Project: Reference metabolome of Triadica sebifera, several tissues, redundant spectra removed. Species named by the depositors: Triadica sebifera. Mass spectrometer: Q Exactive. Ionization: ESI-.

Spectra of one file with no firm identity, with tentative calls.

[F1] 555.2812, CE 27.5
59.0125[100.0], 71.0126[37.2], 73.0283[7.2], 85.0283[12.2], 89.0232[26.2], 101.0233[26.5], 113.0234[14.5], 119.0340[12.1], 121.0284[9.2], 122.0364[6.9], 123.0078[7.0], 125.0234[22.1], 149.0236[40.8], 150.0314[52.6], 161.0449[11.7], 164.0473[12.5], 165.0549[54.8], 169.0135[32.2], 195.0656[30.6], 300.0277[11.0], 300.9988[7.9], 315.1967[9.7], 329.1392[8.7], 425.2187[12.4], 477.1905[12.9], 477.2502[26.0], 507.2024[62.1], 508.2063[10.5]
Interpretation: Small ions: 150.0314 C6H4N3O2-, 122.0364 C5H4N3O-.

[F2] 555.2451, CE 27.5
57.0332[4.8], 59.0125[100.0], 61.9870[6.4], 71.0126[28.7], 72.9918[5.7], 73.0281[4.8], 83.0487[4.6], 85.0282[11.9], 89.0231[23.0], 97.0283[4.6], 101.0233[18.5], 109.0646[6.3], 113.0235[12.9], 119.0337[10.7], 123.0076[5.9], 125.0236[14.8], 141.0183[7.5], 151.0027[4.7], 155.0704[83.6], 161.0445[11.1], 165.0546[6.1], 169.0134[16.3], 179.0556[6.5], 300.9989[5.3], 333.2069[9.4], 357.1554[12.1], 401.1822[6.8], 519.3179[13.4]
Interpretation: Fragment formulas: 357.1554 C17H25O8-, 169.0134 C7H5O5-, 125.0236 C6H5O3-. Ion formula C27H39O12-; adduct and structure open.

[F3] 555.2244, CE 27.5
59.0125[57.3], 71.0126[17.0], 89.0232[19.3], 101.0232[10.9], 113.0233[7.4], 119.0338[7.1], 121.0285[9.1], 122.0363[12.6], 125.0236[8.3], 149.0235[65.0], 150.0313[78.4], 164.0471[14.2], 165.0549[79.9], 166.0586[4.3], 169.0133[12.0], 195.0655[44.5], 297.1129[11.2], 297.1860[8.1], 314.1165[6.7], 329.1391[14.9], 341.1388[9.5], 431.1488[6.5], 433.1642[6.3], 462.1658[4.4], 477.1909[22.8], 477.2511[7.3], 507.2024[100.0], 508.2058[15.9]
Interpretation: Small ions: 150.0313 C6H4N3O2-, 122.0363 C5H4N3O-. Ranked ion formulas (unconfirmed): C23H35N6O8S- (96% of fragment height).

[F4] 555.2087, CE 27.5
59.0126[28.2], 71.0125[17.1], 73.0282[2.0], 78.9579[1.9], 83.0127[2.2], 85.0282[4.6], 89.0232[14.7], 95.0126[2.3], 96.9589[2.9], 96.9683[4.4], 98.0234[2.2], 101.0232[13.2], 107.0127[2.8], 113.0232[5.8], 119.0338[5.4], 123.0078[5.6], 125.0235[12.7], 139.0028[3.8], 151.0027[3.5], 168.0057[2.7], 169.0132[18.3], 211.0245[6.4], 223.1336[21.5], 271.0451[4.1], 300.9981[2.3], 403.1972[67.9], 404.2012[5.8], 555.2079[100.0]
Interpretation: Ranked ion formulas (unconfirmed): C27H31N4O9- (90% of fragment height).

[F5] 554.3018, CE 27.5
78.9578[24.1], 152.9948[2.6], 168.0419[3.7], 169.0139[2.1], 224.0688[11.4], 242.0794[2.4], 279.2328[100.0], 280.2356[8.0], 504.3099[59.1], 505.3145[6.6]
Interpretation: Likely the lipid LPC 18:2 (C26H50NO7P, [M+Cl]-).

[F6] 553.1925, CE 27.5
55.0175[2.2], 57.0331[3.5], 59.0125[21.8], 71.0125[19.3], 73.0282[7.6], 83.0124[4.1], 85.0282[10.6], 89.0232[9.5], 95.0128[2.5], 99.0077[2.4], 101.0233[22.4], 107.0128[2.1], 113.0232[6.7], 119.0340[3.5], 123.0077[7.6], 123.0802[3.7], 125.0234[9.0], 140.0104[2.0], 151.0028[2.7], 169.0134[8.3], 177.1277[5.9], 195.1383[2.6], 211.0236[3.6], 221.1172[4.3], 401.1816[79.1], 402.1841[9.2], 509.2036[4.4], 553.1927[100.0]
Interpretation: Fragments: 509.2036 C25H33O11-, 401.1816 C19H29O9-, 177.1277 C12H17O-. C26H33O13-; most likely C26H34O13 as [M-H]-. No structure assigned.

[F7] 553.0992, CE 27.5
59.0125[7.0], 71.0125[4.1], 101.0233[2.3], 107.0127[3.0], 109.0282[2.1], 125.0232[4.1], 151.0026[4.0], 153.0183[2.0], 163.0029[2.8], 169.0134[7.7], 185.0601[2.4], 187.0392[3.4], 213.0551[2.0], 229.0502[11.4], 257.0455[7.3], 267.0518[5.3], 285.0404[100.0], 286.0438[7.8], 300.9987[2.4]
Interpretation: Fragments: 285.0404 C15H9O6-, 229.0502 C13H9O4-. Ion formula probably C27H21O13-.

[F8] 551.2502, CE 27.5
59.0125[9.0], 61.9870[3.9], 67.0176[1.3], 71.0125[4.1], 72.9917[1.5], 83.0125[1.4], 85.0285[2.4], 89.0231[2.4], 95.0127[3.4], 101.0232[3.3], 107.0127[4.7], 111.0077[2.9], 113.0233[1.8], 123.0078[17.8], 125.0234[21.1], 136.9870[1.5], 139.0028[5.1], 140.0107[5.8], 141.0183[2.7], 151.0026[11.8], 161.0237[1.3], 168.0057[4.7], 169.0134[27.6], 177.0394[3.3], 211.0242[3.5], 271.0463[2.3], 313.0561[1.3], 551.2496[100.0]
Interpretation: Ion formula probably C28H39O11-. The call may need more than this one scan.
